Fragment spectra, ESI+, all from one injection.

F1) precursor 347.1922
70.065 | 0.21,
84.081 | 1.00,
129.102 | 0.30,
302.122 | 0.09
Likely formula C14H26N4O6 ([M+H]+, ion C14H27N4O6+). Confidence 0.99. Retention 14.4 min. Collision energy 50.
Candidates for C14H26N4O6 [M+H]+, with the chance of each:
  Lys-Glu-Ala, CC(NC(=O)C(CCC(=O)O)NC(=O)C(N)CCCCN)C(=O)O (0.27)
  Glu-Lys-Ala, CC(NC(=O)C(CCCCN)NC(=O)C(N)CCC(=O)O)C(=O)O (0.06)
  other (0.67)
Peak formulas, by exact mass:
  70.065: C4H8N+
  84.081: C5H10N+
  129.102: C6H13N2O+

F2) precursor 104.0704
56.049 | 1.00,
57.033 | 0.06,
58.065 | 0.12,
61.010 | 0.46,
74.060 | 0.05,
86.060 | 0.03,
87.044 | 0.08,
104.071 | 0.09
Likely formula C4H9NO2 ([M+H]+, ion C4H10NO2+). Confidence 0.86. Retention 14.5 min. Collision energy 50.
Candidates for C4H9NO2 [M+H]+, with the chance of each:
  (3-aminooxetan-3-yl)methanol, NC1(CO)COC1 (0.11)
  other (0.89)
Peak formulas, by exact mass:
  56.049: C3H6N+ loss of CH4O2
  57.033: C3H5O+ loss of CH5NO
  58.065: C3H8N+ loss of CH2O2
  74.060: C3H8NO+ loss of CH2O
  87.044: C4H7O2+ loss of NH3
  104.071: precursor

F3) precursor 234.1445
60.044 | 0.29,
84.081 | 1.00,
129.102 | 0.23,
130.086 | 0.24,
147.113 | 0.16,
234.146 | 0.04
[M+H]+ of C9H19N3O4; probably Seryl-lysine, NCCCCC(NC(=O)C(N)CO)C(=O)O or a near isomer. Likely class: Carboxylic acids and derivatives. Confidence 0.78. Retention 14.5 min. Collision energy 50.
Candidates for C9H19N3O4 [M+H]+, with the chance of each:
  Seryl-lysine, NCCCCC(NC(=O)C(N)CO)C(=O)O (0.78)
  other (0.22)
Peak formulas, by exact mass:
  60.044: C2H6NO+
  84.081: C5H10N+
  129.102: C6H13N2O+
  130.086: C6H12NO2+
  147.113: C6H15N2O2+ loss of C3H5NO2
  234.146: precursor

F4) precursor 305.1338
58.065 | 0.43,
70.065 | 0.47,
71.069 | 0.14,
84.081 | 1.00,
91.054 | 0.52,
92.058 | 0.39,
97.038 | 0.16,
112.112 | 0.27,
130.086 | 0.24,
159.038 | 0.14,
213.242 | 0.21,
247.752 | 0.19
Likely formula C12H20N2O7 ([M+H]+, ion C12H21N2O7+). Likely class: Carboxylic acids and derivatives. A better scan would help confirm this. Confidence 0.81. Retention 14.4 min. Collision energy 50.
Candidates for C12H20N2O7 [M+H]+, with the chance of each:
  CC(=O)NC(CCCCNC(CC(=O)O)C(=O)O)C(=O)O (0.21)
  other (0.79)
Peak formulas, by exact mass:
  58.065: C3H8N+
  70.065: C4H8N+
  84.081: C5H10N+
  91.054: C7H7+
  112.112: C7H14N+
  130.086: C6H12NO2+

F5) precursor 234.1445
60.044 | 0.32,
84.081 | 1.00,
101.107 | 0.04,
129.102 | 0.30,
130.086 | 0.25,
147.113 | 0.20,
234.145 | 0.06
[M+H]+ of C9H19N3O4; probably Seryl-lysine, NCCCCC(NC(=O)C(N)CO)C(=O)O or a near isomer. Likely class: Carboxylic acids and derivatives. Confidence 0.78. Retention 14.4 min. Collision energy 50.
Candidates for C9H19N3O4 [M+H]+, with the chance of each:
  Seryl-lysine, NCCCCC(NC(=O)C(N)CO)C(=O)O (0.78)
  other (0.22)
Peak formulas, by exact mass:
  60.044: C2H6NO+
  84.081: C5H10N+
  129.102: C6H13N2O+
  130.086: C6H12NO2+
  147.113: C6H15N2O2+ loss of C3H5NO2
  234.145: precursor

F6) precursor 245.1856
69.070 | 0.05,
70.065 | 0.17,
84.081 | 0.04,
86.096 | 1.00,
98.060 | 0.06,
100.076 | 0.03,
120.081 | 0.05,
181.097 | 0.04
[M+H]+ of C12H24N2O3; a weak lead is H-Leu-Ile-OH, CCC(C)C(NC(=O)C(N)CC(C)C)C(=O)O or something close to it. Likely class: Carboxylic acids and derivatives. Confidence 0.56. Retention 14.5 min. Collision energy 50.
Peak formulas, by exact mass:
  69.070: C5H9+
  70.065: C4H8N+
  86.096: C5H12N+
  98.060: C5H8NO+
  120.081: C8H10N+

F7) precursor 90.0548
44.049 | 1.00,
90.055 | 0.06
[M+H]+ of C3H7NO2; best candidate, uncertain: Alanine, CC(N)C(=O)O. Likely class: Carboxylic acids and derivatives. Confidence 0.65. Retention 14.5 min. Collision energy 50.
Candidates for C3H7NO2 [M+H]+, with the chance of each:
  Alanine, CC(N)C(=O)O (0.65)
  Sarcosine, CNCC(=O)O (0.06)
  other (0.29)
Peak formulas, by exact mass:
  44.049: C2H6N+ loss of CH2O2
  90.055: precursor

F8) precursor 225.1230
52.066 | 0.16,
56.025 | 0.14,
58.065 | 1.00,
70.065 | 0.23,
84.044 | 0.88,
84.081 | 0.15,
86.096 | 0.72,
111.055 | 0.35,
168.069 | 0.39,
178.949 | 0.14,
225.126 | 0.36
Composition C11H17N2O3+; not identified further. A better scan would help confirm this. Confidence 0.97. Retention 14.5 min. Collision energy 50.
Peak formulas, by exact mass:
  58.065: C3H8N+
  70.065: C4H8N+
  84.044: C4H6NO+
  84.081: C5H10N+
  86.096: C5H12N+
  111.055: C5H7N2O+

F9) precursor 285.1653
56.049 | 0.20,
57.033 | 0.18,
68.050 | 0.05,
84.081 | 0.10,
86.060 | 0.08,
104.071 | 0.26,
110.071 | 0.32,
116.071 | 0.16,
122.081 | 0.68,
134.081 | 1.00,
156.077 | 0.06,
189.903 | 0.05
Likely formula C10H24N2O7 ([M+H]+, ion C10H25N2O7+). Confidence 0.81. Retention 14.4 min. Collision energy 50.
Candidates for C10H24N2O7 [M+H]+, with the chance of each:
  OCC(CO)(CO)NCOCNC(CO)(CO)CO (in silico) (0.13)
  other (0.87)
Peak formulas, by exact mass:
  56.049: C3H6N+
  57.033: C3H5O+
  68.050: C4H6N+
  84.081: C5H10N+
  86.060: C4H8NO+
  104.071: C4H10NO2+
  116.071: C5H10NO2+
  122.081: C4H12NO3+
  134.081: C5H12NO3+

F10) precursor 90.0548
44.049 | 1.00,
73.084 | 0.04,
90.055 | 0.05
[M+H]+ of C3H7NO2; best candidate, uncertain: Alanine, CC(N)C(=O)O. Likely class: Carboxylic acids and derivatives. Confidence 0.65. Retention 14.5 min. Collision energy 50.
Candidates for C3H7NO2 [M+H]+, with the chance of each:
  Alanine, CC(N)C(=O)O (0.65)
  Sarcosine, CNCC(=O)O (0.06)
  other (0.29)
Peak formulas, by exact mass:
  44.049: C2H6N+ loss of CH2O2
  90.055: precursor

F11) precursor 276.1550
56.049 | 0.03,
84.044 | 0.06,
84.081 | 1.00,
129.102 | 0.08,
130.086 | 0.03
[M+H]+ of C11H21N3O5; a weak lead is lysylglutamic acid, NCCCCC(N)C(=O)NC(CCC(=O)O)C(=O)O or something close to it. Likely class: Carboxylic acids and derivatives. Confidence 0.54. Retention 14.5 min. Collision energy 50.
Candidates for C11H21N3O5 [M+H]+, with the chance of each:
  lysylglutamic acid, NCCCCC(N)C(=O)NC(CCC(=O)O)C(=O)O (0.54)
  gamma-Glutamyllysine, NCCCCC(NC(=O)CCC(N)C(=O)O)C(=O)O (0.03)
  other (0.43)
Peak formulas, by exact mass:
  84.044: C4H6NO+
  84.081: C5H10N+
  129.102: C6H13N2O+

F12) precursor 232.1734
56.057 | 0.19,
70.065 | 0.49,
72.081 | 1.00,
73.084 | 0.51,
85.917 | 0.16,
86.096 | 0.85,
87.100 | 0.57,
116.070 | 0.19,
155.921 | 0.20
[M+H]+ of C11H22N2O3; a weak lead is ValylIsoleucine, CCC(C)C(NC(=O)C(N)C(C)C)C(=O)O or something close to it. Likely class: Carboxylic acids and derivatives. What was isolated is the M+1 isotope of that ion. Confidence 0.51. Retention 14.4 min. Collision energy 50.

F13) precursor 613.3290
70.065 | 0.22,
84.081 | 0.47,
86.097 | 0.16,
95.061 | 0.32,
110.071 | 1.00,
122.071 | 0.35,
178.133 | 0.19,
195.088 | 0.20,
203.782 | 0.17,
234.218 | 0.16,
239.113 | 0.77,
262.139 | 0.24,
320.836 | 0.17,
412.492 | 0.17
Likely formula C26H44N8O9 ([M+H]+, ion C26H45N8O9+). Likely class: Polypeptides. Confidence 0.87. Retention 14.5 min. Collision energy 50.
Peak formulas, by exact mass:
  70.065: C4H8N+
  84.081: C5H10N+
  86.097: C5H12N+
  95.061: C5H7N2+
  110.071: C5H8N3+
  122.071: C6H8N3+
  178.133: C10H16N3+
  234.218: C11H28N3O2+
  262.139: C10H20N3O5+

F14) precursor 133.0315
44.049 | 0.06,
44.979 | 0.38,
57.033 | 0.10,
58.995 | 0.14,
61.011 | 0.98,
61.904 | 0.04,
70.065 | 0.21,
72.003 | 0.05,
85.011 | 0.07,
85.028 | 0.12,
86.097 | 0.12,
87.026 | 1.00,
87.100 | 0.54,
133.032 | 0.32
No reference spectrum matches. No confident formula. Mass differences fit CH2O2 to 87.026. Fragments with one fitting formula: 85.028 C4H5O2+, 57.033 C3H5O+. The spectrum may be mixed. Retention 14.4 min. Collision energy 50.

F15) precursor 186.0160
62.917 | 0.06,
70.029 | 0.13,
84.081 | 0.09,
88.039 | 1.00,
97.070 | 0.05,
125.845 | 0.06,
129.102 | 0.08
Likely O-phosphoserine, NC(COP(=O)(O)O)C(=O)O (C3H8NO6P, [M+H]+). Confidence 0.83. Retention 14.4 min. Collision energy 50.
Candidates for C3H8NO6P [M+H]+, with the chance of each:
  O-phosphoserine, NC(COP(=O)(O)O)C(=O)O (0.83)
  other (0.17)
Peak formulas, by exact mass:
  70.029: C3H4NO+
  88.039: C3H6NO2+ loss of H3PO4

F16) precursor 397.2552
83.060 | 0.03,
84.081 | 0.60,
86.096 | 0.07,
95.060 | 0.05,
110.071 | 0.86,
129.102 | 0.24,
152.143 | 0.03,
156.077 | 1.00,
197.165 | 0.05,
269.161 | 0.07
[M+H]+ of C18H32N6O4; a weak lead is CC(C)CC(NC(=O)C(Cc1cnc[nH]1)NC(=O)C(N)CCCCN)C(=O)O or something close to it. Likely class: Polypeptides. Confidence 0.52. Retention 14.4 min. Collision energy 50.
Peak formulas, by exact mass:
  84.081: C5H10N+
  86.096: C5H12N+
  95.060: C5H7N2+
  110.071: C5H8N3+
  129.102: C6H13N2O+
  156.077: C6H10N3O2+
  197.165: C11H21N2O+
  269.161: C12H21N4O3+

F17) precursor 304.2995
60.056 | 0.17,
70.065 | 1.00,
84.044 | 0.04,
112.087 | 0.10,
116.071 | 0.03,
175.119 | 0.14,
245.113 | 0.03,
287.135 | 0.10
[M]+ of C21H38N; a weak lead is Benzododecinium, CCCCCCCCCCCC[N+](C)(C)Cc1ccccc1 or something close to it. Confidence 0.68. The spectrum may be mixed. Retention 14.5 min. Collision energy 50.
Candidates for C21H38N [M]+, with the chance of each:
  Benzododecinium, CCCCCCCCCCCC[N+](C)(C)Cc1ccccc1 (0.68)
  other (0.32)
Peak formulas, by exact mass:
  70.065: C4H8N+

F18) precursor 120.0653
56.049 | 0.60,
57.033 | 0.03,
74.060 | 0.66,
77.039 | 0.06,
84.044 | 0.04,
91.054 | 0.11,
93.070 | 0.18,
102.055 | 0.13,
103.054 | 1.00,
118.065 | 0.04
Composition C4H10NO3+; not identified further. Likely class: Carboxylic acids and derivatives. Confidence 1.00. Retention 14.5 min. Collision energy 50.
Peak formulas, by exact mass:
  56.049: C3H6N+ loss of CH2O2 + H2O
  74.060: C3H8NO+ loss of CH2O2
  102.055: C4H8NO2+ loss of H2O

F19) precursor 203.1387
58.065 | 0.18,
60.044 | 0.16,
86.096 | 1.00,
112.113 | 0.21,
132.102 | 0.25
Likely formula C9H18N2O3 ([M+H]+, ion C9H19N2O3+). Likely class: Carboxylic acids and derivatives. Confidence 0.79. Retention 14.5 min. Collision energy 50.
Candidates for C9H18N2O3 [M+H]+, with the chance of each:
  Ala-Ile, CCC(C)C(NC(=O)C(C)N)C(=O)O (0.30)
  Ala-Leu, CC(C)CC(NC(=O)C(C)N)C(=O)O (0.03)
  other (0.67)
Peak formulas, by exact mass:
  58.065: C3H8N+
  60.044: C2H6NO+
  86.096: C5H12N+
  112.113: C7H14N+ loss of C2H5NO3
  132.102: C6H14NO2+ loss of C3H5NO

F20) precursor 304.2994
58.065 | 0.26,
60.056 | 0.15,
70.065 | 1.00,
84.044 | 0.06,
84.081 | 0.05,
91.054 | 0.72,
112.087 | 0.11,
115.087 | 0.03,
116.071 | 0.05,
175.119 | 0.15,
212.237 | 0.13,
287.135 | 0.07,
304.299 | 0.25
[M]+ of C21H38N; a weak lead is Benzododecinium, CCCCCCCCCCCC[N+](C)(C)Cc1ccccc1 or something close to it. A better scan would help confirm this. Confidence 0.56. The spectrum may be mixed. Retention 14.4 min. Collision energy 50.
Candidates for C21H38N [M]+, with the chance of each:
  Benzododecinium, CCCCCCCCCCCC[N+](C)(C)Cc1ccccc1 (0.56)
  other (0.44)
Peak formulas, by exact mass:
  58.065: C3H8N+
  70.065: C4H8N+
  84.081: C5H10N+
  91.054: C7H7+
  212.237: C14H30N+ loss of C7H8
  304.299: precursor

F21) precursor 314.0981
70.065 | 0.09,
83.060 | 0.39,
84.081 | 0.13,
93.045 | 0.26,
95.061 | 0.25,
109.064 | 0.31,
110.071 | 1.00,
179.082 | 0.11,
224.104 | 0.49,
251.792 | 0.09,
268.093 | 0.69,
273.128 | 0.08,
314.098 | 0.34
Likely formula C12H15N3O7 ([M+H]+, ion C12H16N3O7+). Likely class: Carboxylic acids and derivatives. Confidence 0.80. Retention 14.5 min. Collision energy 50.
Peak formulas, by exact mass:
  70.065: C4H8N+
  83.060: C4H7N2+
  84.081: C5H10N+
  93.045: C5H5N2+
  95.061: C5H7N2+
  110.071: C5H8N3+
  179.082: C9H11N2O2+
  224.104: C10H14N3O3+ loss of C2H2O4
  268.093: C11H14N3O5+ loss of CH2O2
  314.098: precursor

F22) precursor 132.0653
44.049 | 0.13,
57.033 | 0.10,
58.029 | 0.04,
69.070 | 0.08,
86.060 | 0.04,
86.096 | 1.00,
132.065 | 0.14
Composition C5H10NO3+; not identified further. Some main peaks are unassigned, so the spectrum may be mixed. The spectrum may be mixed. Retention 14.5 min. Collision energy 50.

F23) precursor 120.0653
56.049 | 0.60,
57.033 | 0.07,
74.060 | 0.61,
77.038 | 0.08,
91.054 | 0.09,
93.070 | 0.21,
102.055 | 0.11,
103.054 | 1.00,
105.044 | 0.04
Composition C4H10NO3+; not identified further. Likely class: Carboxylic acids and derivatives. Confidence 1.00. Retention 14.4 min. Collision energy 50.
Peak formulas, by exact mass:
  56.049: C3H6N+ loss of CH2O2 + H2O
  57.033: C3H5O+ loss of CH5NO2
  74.060: C3H8NO+ loss of CH2O2
  102.055: C4H8NO2+ loss of H2O

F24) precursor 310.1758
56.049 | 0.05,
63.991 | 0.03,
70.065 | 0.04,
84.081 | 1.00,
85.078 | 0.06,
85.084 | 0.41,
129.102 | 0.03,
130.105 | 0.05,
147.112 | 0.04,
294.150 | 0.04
[M+H]+ of C15H23N3O4; a weak lead is H-Lys-Tyr-OH, NCCCCC(N)C(=O)NC(Cc1ccc(O)cc1)C(=O)O or something close to it. Likely class: Carboxylic acids and derivatives. Confidence 0.52. Retention 14.4 min. Collision energy 50.
Candidates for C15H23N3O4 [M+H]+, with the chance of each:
  H-Lys-Tyr-OH, NCCCCC(N)C(=O)NC(Cc1ccc(O)cc1)C(=O)O (0.30)
  tyrosyllysine, NCCCCC(NC(=O)C(N)Cc1ccc(O)cc1)C(=O)O (0.07)
  other (0.63)
Peak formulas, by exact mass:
  56.049: C3H6N+
  70.065: C4H8N+
  84.081: C5H10N+

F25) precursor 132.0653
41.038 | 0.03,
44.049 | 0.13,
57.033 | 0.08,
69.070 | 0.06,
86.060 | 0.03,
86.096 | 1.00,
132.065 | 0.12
Composition C5H10NO3+; not identified further. Some main peaks are unassigned, so the spectrum may be mixed. The spectrum may be mixed. Retention 14.4 min. Collision energy 50.

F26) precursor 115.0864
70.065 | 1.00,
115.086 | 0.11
Composition C5H11N2O+; not identified further. Likely class: Carboxylic acids and derivatives. Confidence 1.00. Retention 14.4 min. Collision energy 50.
Candidates, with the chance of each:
  Ornithine, NCCCC(N)C(=O)O as [M+H-H2O]+ (0.30)
  prolinamide, NC(=O)C1CCCN1 as [M+H]+ (0.07)
  3-aminopiperidin-2-one, NC1CCCNC1=O as [M+H]+ (0.04)
  other (0.59)
Peak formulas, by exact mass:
  70.065: C4H8N+ loss of CH3NO
  115.086: precursor

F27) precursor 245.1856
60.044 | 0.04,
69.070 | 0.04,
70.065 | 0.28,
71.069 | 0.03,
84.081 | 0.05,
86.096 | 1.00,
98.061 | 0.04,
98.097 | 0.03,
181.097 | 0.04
[M+H]+ of C12H24N2O3; a weak lead is H-Leu-Ile-OH, CCC(C)C(NC(=O)C(N)CC(C)C)C(=O)O or something close to it. Likely class: Carboxylic acids and derivatives. Confidence 0.57. Retention 14.4 min. Collision energy 50.
Peak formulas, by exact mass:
  69.070: C5H9+
  70.065: C4H8N+
  84.081: C5H10N+
  86.096: C5H12N+
  98.061: C5H8NO+

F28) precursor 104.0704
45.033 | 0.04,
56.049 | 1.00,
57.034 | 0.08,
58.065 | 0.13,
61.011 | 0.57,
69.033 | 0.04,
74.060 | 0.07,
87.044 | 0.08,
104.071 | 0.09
Likely formula C4H9NO2 ([M+H]+, ion C4H10NO2+). Confidence 0.86. Retention 14.6 min. Collision energy 50.
Candidates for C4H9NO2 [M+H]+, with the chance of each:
  (3-aminooxetan-3-yl)methanol, NC1(CO)COC1 (0.11)
  other (0.89)
Peak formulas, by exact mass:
  56.049: C3H6N+ loss of CH4O2
  57.034: C3H5O+ loss of CH5NO
  58.065: C3H8N+ loss of CH2O2
  69.033: C4H5O+ loss of H2O + NH3
  74.060: C3H8NO+ loss of CH2O
  87.044: C4H7O2+ loss of NH3
  104.071: precursor

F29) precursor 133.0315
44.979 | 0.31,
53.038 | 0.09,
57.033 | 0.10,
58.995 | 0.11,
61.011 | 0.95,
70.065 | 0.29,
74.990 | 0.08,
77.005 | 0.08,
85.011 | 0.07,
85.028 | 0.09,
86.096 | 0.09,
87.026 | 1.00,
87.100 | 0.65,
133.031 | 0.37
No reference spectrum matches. No confident formula. Mass differences fit CH2O2 to 87.026. Fragments with one fitting formula: 85.028 C4H5O2+, 57.033 C3H5O+, 53.038 C4H5+. The spectrum may be mixed. Retention 14.5 min. Collision energy 50.

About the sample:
Sample origin: Escherichia coli
Acquired on: Thermo Orbitrap Exploris 240
Run details: strain: clinical isolate; dose: 4x MIC; time: 2 h; material: culture supernatant
Data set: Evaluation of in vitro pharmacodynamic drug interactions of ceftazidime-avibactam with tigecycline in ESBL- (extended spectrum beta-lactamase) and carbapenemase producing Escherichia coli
